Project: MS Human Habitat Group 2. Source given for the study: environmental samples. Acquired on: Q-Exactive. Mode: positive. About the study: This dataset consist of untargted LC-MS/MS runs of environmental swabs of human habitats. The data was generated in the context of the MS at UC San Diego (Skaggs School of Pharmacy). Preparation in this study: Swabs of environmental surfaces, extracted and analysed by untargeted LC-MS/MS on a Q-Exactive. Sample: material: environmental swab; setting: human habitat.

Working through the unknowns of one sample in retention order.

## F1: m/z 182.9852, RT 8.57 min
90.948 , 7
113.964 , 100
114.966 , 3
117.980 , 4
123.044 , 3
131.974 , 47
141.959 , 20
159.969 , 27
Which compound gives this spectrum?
Likely inorganic or metal-containing ion. Confidence 0.80.

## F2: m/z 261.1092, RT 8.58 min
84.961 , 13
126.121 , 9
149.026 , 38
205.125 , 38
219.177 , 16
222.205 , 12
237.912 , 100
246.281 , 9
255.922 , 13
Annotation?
Likely inorganic or metal-containing ion. A better scan would help confirm this. Confidence 0.78.

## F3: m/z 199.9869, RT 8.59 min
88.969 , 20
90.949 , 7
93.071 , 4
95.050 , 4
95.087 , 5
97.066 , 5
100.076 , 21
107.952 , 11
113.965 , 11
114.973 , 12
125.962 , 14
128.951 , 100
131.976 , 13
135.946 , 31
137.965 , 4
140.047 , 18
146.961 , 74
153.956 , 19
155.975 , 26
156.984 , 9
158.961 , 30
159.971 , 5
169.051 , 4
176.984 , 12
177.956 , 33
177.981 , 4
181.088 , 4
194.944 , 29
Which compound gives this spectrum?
Likely inorganic or metal-containing ion. Confidence 0.80.

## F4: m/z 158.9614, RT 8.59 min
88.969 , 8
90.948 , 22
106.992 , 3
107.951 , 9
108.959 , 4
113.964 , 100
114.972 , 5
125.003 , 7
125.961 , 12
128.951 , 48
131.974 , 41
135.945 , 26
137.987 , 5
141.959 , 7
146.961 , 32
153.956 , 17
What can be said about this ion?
Likely inorganic or metal-containing ion. Confidence 0.80.

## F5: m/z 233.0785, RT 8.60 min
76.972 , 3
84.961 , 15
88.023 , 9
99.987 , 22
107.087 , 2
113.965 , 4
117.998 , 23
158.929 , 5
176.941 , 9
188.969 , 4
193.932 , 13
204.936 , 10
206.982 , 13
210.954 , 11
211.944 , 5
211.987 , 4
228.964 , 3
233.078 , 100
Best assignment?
Likely inorganic or metal-containing ion. A better scan would help confirm this. Confidence 0.78.

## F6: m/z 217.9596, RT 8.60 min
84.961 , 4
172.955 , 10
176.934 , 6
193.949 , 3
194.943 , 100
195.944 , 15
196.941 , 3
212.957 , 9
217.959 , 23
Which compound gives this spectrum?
Likely inorganic or metal-containing ion. Confidence 0.80.

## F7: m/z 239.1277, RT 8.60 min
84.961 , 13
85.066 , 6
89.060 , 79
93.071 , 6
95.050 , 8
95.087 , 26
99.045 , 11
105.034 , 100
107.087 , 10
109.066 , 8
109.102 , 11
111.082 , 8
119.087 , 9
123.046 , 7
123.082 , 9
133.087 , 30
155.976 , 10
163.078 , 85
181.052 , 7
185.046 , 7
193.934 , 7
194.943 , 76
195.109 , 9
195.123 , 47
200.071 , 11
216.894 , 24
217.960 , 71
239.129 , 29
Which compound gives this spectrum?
Ion formula probably C13H19O4+. The call may need more than this one scan. Much of the strong signal is not assigned to this ion.

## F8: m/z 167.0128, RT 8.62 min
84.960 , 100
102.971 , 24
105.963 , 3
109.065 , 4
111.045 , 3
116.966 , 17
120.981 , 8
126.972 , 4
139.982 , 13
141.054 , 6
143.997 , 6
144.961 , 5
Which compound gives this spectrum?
Likely inorganic or metal-containing ion. Confidence 0.80.

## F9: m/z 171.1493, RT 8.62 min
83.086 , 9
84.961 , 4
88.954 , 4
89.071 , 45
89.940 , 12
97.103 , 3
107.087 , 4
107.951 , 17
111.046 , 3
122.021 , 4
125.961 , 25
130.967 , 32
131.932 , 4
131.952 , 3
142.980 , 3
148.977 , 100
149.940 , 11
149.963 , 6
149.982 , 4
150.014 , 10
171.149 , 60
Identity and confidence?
Ion formula probably C9H19N2O+. The call may need more than this one scan. Much of the strong signal is not assigned to this ion.

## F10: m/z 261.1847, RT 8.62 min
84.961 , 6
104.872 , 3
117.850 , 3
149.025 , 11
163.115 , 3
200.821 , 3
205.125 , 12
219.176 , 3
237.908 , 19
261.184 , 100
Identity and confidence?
Ion formula probably C17H25O2+. The call may need more than this one scan.

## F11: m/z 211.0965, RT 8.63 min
93.071 , 4 C7H9+ loss of C4H6O4
95.051 , 7
95.087 , 7
99.045 , 11 C5H7O2+ loss of C6H8O2
99.988 , 7
105.034 , 58 C7H5O+ loss of C4H10O3
106.038 , 6
107.087 , 3
109.103 , 6
117.999 , 6
123.081 , 4
149.060 , 100 C9H9O2+ loss of C2H6O2
150.063 , 12
151.040 , 5
153.093 , 5
190.936 , 5
193.124 , 5
193.933 , 6
200.919 , 14
211.099 , 5 C11H15O4+ (precursor)
Which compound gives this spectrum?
Tentatively 2-(2-Hydroxyethoxy)ethyl benzoate, O=C(OCCOCCO)c1ccccc1 (C11H14O4, [M+H]+). Confidence 0.58.
Possible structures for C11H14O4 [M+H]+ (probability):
- 2-(2-Hydroxyethoxy)ethyl benzoate, O=C(OCCOCCO)c1ccccc1, p=58%
- none of these, p=42%

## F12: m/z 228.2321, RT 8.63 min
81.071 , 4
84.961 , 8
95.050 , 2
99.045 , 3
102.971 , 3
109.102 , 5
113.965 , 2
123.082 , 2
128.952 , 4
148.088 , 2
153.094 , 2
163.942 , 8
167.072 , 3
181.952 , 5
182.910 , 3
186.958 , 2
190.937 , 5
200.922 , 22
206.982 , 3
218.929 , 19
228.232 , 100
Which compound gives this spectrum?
Likely inorganic or metal-containing ion. Confidence 0.80.

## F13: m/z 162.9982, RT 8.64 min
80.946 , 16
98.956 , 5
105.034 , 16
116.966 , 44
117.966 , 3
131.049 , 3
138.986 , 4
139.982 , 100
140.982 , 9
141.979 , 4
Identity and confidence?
Likely inorganic or metal-containing ion. Confidence 0.80.

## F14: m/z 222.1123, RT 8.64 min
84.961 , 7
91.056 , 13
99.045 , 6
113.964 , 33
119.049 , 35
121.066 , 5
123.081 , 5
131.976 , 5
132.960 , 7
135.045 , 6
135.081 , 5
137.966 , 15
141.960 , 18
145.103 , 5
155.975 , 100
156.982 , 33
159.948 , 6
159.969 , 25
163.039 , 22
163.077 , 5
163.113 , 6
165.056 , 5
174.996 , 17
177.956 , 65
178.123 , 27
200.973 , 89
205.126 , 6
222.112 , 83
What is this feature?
Ion formula probably C12H16NO3+. A better scan would help confirm this. Much of the strong signal is not assigned to this ion.

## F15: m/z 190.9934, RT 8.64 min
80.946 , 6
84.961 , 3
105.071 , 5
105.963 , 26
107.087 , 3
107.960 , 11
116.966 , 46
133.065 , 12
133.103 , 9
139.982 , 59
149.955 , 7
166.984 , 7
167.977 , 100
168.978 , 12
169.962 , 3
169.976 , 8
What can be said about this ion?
Likely inorganic or metal-containing ion. Confidence 0.80.

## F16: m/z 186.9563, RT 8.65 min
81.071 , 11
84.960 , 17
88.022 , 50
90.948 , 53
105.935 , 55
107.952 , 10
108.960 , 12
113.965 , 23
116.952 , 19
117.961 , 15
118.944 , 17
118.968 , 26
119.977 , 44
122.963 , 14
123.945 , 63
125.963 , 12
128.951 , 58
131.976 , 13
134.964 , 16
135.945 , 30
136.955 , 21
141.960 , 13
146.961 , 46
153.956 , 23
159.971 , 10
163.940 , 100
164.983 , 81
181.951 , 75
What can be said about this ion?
Likely inorganic or metal-containing ion. Confidence 0.80.

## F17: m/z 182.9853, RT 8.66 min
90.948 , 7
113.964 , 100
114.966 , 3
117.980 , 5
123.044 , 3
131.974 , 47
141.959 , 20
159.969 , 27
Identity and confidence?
Likely inorganic or metal-containing ion. Confidence 0.80.

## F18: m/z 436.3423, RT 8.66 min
149.023 , 100 C8H5O3+
150.028 , 11
167.036 , 17
Best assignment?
Ion C26H46NO4+, likely [M+NH4]+ of C26H42O4; structure open. Confidence 0.84.
Possible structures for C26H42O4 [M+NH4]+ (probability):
- Dinonyl phthalate, CCCCCCCCCOC(=O)c1ccccc1C(=O)OCCCCCCCCC, p=10%
- dinonan-2-yl benzene-1,3-dicarboxylate, CCCCCCCC(C)OC(=O)c1cccc(C(=O)OC(C)CCCCCCC)c1, p=3%
- Di(2,6-dimethyl-4-heptyl) phthalate, CC(C)CC(CC(C)C)OC(=O)c1ccccc1C(=O)OC(CC(C)C)CC(C)C, p=3%
- none of these, p=84%

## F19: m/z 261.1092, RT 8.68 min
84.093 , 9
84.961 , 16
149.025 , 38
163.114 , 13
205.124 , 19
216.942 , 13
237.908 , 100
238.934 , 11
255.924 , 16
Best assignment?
Likely inorganic or metal-containing ion. Confidence 0.80.
